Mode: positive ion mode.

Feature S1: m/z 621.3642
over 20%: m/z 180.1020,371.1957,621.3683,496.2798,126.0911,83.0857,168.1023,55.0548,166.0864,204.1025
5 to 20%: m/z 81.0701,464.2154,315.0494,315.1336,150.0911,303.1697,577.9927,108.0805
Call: Best ion formula, uncertain: C35H49N4O6+. Estimated probability 0.56. Retention time: 255 s.
Annotated peaks: 55.0548 C4H7+ | 81.0701 C6H9+ | 83.0857 C6H11+ | 108.0805 C7H10N+ | 126.0911 C7H12NO+ | 150.0911 C9H12NO+ | 166.0864 C9H12NO2+ | 168.1023 C9H14NO2+ | 180.1020 C10H14NO2+ | 204.1025 C12H14NO2+ | 303.1697 C17H23N2O3+ | 315.0494 C14H9N3O6+• | 315.1336 C17H19N2O4+ | 371.1957 C21H27N2O4+ | 464.2154 C26H30N3O5+ | 496.2798 C28H38N3O5+ | 621.3683 C35H49N4O6+ precursor

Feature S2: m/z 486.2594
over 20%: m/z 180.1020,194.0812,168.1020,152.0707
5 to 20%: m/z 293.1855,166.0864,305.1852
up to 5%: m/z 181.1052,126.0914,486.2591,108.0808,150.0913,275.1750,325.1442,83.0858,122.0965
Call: Likely formula C26H35N3O6 ([M+H]+, ion C26H36N3O6+). Estimated probability 0.81. Retention time: 255 s.
Possible structures for C26H35N3O6 [M+H]+ (probability): CCC1C(=O)NC(Cc2[nH]c(Cc3[nH]c(C=O)c(C)c3CCC(=O)O)c(CCC(=O)O)c2C)C1C (in silico), p=0.12 | other, p=0.88
Annotated peaks: 152.0707 C8H10NO2+ | 166.0864 C9H12NO2+ | 168.1020 C9H14NO2+ | 180.1020 C10H14NO2+ | 194.0812 C10H12NO3+ | 293.1855 C16H25N2O3+ | 305.1852 C17H25N2O3+ | 486.2591 C26H36N3O6+ precursor

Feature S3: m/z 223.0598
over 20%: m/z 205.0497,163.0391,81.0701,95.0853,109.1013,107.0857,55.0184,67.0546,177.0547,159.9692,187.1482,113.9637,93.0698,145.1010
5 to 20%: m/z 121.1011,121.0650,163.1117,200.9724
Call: Composition C11H11O5+; not identified further. Retention time: 257 s.

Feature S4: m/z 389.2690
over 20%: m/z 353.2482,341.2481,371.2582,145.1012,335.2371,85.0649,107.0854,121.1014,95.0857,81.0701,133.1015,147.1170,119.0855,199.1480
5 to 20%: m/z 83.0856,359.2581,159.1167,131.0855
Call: [M+H-2H2O]+ of C24H40O6; probably CC(CCC(=O)O)C1CCC2C3C(O)C(O)C4CC(O)CCC4(C)C3CC(O)C12C or a near isomer. Class: Steroids and steroid derivatives. Estimated probability 0.76. Retention time: 257 s.
Possible structures (probability): 3beta,7alpha,12alpha-Trihydroxychol-5-en-24-oic Acid, CC(CCC(=O)O)C1CCC2C3C(O)C=C4CC(O)CCC4(C)C3CC(O)C12C as [M+H-H2O]+, p=0.11 | CC(CCC(=O)O)C1CCC2C3C(O)C(O)C4CC(O)CCC4(C)C3CC(O)C12C as [M+H-2H2O]+, p=0.05 | CC(CCC(=O)O)C1CCC2C3C(=O)C(O)C4CC(O)CCC4(C)C3CCC12C as [M+H-H2O]+, p=0.04 | other, p=0.80
Annotated peaks: 81.0701 C6H9+ | 83.0856 C6H11+ | 85.0649 C5H9O+ | 95.0857 C7H11+ | 107.0854 C8H11+ | 119.0855 C9H11+ | 121.1014 C9H13+ | 131.0855 C10H11+ | 133.1015 C10H13+ | 145.1012 C11H13+ | 147.1170 C11H15+ | 159.1167 C12H15+ | 199.1480 C15H19+ | 335.2371 C24H31O+ (loss of 3 H2O) | 341.2481 C23H33O2+ (loss of CH4O2) | 353.2482 C24H33O2+ (loss of 2 H2O) | 359.2581 C23H35O3+ (loss of CH2O) | 371.2582 C24H35O3+ (loss of H2O)

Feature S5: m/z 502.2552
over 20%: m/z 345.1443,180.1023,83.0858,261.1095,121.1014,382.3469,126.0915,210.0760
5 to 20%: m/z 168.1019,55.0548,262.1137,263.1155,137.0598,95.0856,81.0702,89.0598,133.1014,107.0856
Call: Low-mass fragments fit 133.1014 C10H13+, 126.0915 C7H12NO+, 121.1014 C9H13+, 107.0856 C8H11+, 95.0856 C7H11+, 89.0598 C4H9O2+, 83.0858 C6H11+, 81.0702 C6H9+, 55.0548 C4H7+. Formula: undetermined. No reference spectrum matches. Retention time: 258 s.

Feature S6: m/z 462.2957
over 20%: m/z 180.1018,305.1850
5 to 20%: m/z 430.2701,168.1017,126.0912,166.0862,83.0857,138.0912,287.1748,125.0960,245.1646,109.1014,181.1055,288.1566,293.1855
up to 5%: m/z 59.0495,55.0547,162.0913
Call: Losses from the precursor: CH4O to 430.2701. Low-mass fragments fit 109.1014 C8H13+, 83.0857 C6H11+. Candidate ion formulas, none certain: C25H40N3O5+ 0.25. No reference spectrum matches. Retention time: 261 s.

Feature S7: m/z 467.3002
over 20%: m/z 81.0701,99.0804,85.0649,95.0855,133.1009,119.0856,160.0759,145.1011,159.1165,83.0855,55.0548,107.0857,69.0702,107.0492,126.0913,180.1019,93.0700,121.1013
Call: Best ion formula, uncertain: C26H43O7+. Estimated probability 0.81. Retention time: 261 s.
Annotated peaks: 55.0548 C4H7+ | 69.0702 C5H9+ | 81.0701 C6H9+ | 83.0855 C6H11+ | 85.0649 C5H9O+ | 93.0700 C7H9+ | 95.0855 C7H11+ | 99.0804 C6H11O+ | 107.0492 C7H7O+ | 107.0857 C8H11+ | 119.0856 C9H11+ | 121.1013 C9H13+ | 133.1009 C10H13+ | 145.1011 C11H13+ | 159.1165 C12H15+

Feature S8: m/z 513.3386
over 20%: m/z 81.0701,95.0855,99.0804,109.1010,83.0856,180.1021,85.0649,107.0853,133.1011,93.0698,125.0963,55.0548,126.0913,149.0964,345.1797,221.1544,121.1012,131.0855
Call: Likely formula C28H48O8 ([M+H]+, ion C28H49O8+). Estimated probability 0.76. Retention time: 263 s.
Annotated peaks: 55.0548 C4H7+ | 81.0701 C6H9+ | 83.0856 C6H11+ | 85.0649 C5H9O+ | 93.0698 C7H9+ | 95.0855 C7H11+ | 99.0804 C6H11O+ | 107.0853 C8H11+ | 109.1010 C8H13+ | 121.1012 C9H13+ | 125.0963 C8H13O+ | 131.0855 C10H11+ | 133.1011 C10H13+ | 149.0964 C10H13O+ | 221.1544 C14H21O2+

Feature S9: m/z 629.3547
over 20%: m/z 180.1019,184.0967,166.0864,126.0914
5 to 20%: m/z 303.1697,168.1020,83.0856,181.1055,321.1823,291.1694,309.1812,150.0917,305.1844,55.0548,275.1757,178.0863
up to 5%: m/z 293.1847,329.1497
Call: Best ion formula, uncertain: C33H49N4O8+. Estimated probability 0.59. Retention time: 264 s.
Annotated peaks: 55.0548 C4H7+ | 83.0856 C6H11+ | 126.0914 C7H12NO+ | 150.0917 C9H12NO+ | 166.0864 C9H12NO2+ | 168.1020 C9H14NO2+ | 178.0863 C10H12NO2+ | 180.1019 C10H14NO2+ | 184.0967 C9H14NO3+ | 275.1757 C16H23N2O2+ | 291.1694 C16H23N2O3+ | 293.1847 C16H25N2O3+ | 303.1697 C17H23N2O3+ | 305.1844 C17H25N2O3+ | 309.1812 C16H25N2O4+ | 321.1823 C17H25N2O4+ | 329.1497 C18H21N2O4+

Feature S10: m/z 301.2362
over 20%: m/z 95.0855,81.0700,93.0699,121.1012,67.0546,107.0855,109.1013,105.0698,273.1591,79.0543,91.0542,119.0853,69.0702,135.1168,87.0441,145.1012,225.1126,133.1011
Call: Best ion formula, uncertain: C17H33O4+. Estimated probability 0.72. Retention time: 265 s.
Annotated peaks: 67.0546 C5H7+ | 69.0702 C5H9+ | 79.0543 C6H7+ | 81.0700 C6H9+ | 87.0441 C4H7O2+ | 91.0542 C7H7+ | 93.0699 C7H9+ | 95.0855 C7H11+ | 105.0698 C8H9+ | 107.0855 C8H11+ | 109.1013 C8H13+ | 119.0853 C9H11+ | 121.1012 C9H13+ | 133.1011 C10H13+ | 135.1168 C10H15+ | 145.1012 C11H13+

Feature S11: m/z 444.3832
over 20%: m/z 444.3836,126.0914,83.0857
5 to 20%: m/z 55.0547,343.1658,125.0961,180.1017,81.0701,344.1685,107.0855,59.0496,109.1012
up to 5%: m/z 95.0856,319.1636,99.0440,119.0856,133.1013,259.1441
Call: Best ion formula, uncertain: C29H50NO2+. A better scan would help confirm this. Estimated probability 0.74. Retention time: 266 s.
Annotated peaks: 55.0547 C4H7+ | 59.0496 C3H7O+ | 81.0701 C6H9+ | 83.0857 C6H11+ | 95.0856 C7H11+ | 99.0440 C5H7O2+ | 107.0855 C8H11+ | 109.1012 C8H13+ | 119.0856 C9H11+ | 125.0961 C8H13O+ | 126.0914 C7H12NO+ | 133.1013 C10H13+ | 180.1017 C10H14NO2+ | 444.3836 C29H50NO2+ precursor

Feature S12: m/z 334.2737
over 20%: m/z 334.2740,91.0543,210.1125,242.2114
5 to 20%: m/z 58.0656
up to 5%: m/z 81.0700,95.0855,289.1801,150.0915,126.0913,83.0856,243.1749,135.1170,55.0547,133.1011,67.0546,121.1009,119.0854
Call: Likely formula C21H36NO2 ([M]+, ion C21H36NO2+). Estimated probability 0.85. Retention time: 267 s.
Possible structures (probability): C[N+](C)(CCCCCCCCCCCC(=O)O)Cc1ccccc1 as [M]+ (in silico), p=0.19 | pregnenolone, CC(=O)C1CCC2C3CC=C4CC(O)CCC4(C)C3CCC12C as [M+NH4]+, p=0.04 | other, p=0.77
Annotated peaks: 55.0547 C4H7+ | 58.0656 C3H8N+ | 67.0546 C5H7+ | 81.0700 C6H9+ | 83.0856 C6H11+ | 91.0543 C7H7+ | 95.0855 C7H11+ | 119.0854 C9H11+ | 121.1009 C9H13+ | 126.0913 C7H12NO+ | 133.1011 C10H13+ | 135.1170 C10H15+ | 150.0915 C9H12NO+ | 242.2114 C14H28NO2+ (loss of C7H8) | 334.2740 C21H36NO2+ precursor

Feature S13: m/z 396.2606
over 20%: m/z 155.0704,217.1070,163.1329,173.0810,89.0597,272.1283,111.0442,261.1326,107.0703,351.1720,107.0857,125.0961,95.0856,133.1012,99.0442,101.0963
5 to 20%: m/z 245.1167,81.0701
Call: [M+NH4]+ of C18H34O8; a weak lead is CCCCOCCOCCOCCOCCOC(=O)CCCCC(=O)O or something close to it. Estimated probability 0.52. Retention time: 269 s.
Possible structures for C18H34O8 [M+NH4]+ (probability): CCCCOCCOCCOCCOCCOC(=O)CCCCC(=O)O, p=0.10 | CCCCOCCOCCOC(=O)CCCCC(=O)OCCOCCO (in silico), p=0.08 | other, p=0.82
Annotated peaks: 81.0701 C6H9+ | 89.0597 C4H9O2+ | 95.0856 C7H11+ | 99.0442 C5H7O2+ | 101.0963 C6H13O+ | 107.0703 C4H11O3+ | 107.0857 C8H11+ | 111.0442 C6H7O2+ | 125.0961 C8H13O+ | 133.1012 C10H13+ | 155.0704 C8H11O3+ | 163.1329 C8H19O3+ | 173.0810 C8H13O4+ | 217.1070 C10H17O5+

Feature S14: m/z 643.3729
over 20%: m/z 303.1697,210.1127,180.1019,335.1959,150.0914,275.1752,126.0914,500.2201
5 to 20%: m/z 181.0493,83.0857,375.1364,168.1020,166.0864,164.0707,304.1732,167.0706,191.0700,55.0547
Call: Low-mass fragments fit 83.0857 C6H11+, 55.0547 C4H7+. Formula: undetermined. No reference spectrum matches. Retention time: 269 s.

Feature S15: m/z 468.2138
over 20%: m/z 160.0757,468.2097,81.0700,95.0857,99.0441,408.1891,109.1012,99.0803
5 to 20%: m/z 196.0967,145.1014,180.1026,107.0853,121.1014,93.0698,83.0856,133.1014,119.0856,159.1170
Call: Low-mass fragments fit 159.1170 C12H15+, 145.1014 C11H13+, 133.1014 C10H13+, 121.1014 C9H13+, 119.0856 C9H11+, 109.1012 C8H13+, 107.0853 C8H11+, 95.0857 C7H11+, 93.0698 C7H9+, 83.0856 C6H11+, 81.0700 C6H9+. Candidate ion formulas, none certain: C25H30N3O6+ 0.10. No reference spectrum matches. Retention time: 270 s.

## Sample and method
Species: Homo sapiens
Acquired on: Q Exactive
Material: feces
Method: C18 RP-UHPLC Q Exactive positive
Dose: 20 mg feces
Project: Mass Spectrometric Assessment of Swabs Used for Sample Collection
Tags: Swab, metabolomics, GNPS, feces
Repository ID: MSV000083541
